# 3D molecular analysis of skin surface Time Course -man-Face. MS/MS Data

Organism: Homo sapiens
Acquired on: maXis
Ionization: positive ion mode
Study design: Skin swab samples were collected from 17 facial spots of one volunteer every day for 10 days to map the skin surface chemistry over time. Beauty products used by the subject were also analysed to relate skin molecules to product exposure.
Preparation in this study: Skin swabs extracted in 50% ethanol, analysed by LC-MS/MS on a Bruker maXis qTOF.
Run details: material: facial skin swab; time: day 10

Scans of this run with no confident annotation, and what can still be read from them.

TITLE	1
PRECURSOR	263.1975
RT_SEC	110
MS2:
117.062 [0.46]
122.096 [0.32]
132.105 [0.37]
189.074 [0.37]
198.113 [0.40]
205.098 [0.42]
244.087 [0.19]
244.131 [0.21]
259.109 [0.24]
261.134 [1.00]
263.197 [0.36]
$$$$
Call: Ion formula probably C15H28NaO2+. This ion alone may not settle the call. Some main peaks are unassigned, so the spectrum may be mixed.

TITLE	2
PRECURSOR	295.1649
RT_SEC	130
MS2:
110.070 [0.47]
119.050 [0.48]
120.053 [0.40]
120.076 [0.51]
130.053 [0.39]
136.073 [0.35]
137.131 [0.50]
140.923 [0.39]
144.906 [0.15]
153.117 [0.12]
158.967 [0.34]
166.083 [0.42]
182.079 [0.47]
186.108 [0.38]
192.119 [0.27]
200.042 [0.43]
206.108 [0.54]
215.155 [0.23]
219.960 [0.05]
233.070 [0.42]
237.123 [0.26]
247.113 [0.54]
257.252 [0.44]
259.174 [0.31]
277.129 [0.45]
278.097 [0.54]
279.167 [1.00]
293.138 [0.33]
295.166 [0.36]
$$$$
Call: Ion formula probably C13H24N2NaO4+. This spectrum alone may not be enough to confirm it.

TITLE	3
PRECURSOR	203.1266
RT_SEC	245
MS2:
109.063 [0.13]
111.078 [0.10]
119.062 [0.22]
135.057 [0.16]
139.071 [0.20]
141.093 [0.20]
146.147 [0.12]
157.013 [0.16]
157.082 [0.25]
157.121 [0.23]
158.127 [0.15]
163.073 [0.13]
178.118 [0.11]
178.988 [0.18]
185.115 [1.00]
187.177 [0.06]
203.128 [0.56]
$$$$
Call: Ion formula probably C10H19O4+. This scan alone may not settle the call.

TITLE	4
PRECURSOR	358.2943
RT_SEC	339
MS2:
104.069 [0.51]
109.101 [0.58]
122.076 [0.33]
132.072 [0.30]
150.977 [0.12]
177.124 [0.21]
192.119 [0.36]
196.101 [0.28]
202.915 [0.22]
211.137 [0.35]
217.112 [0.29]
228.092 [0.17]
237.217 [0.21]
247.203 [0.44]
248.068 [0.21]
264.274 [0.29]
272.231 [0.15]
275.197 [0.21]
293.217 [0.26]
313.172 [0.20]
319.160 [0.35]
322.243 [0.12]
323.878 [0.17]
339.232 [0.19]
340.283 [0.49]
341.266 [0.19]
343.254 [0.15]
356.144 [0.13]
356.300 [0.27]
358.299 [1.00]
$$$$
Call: Ion formula probably C20H40NO4+. Some main peaks are unassigned, so the spectrum may be mixed.
